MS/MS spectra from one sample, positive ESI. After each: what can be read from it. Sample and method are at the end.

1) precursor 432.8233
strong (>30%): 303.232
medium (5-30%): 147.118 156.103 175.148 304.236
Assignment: Small ions: 156.103 C8H14NO2+, 147.118 C11H15+. Formula: undetermined. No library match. Observed at 13.2 min.

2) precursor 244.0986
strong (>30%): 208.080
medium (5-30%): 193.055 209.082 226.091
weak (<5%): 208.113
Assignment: Formula candidates: C11H18NO3S+ (score 0.58, explains 62%). If right, neutral C11H17NO3S, [M+H]+. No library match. Observed at 5.4 min.

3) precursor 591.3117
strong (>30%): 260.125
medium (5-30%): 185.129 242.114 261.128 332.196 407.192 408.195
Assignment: Formula: undetermined. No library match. Observed at 4.3 min.

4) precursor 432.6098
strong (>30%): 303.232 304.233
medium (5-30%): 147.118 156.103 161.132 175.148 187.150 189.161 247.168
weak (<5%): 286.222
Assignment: Small ions: 161.132 C12H17+, 156.103 C8H14NO2+, 147.118 C11H15+. Formula: undetermined. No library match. Observed at 13.7 min.

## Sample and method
Species: Sorangium cellulosum
Mass spectrometer: maXis 4G
Medium: H medium
Extract: culture extract
Strain: So ce38
Method: SPL-MS2
Data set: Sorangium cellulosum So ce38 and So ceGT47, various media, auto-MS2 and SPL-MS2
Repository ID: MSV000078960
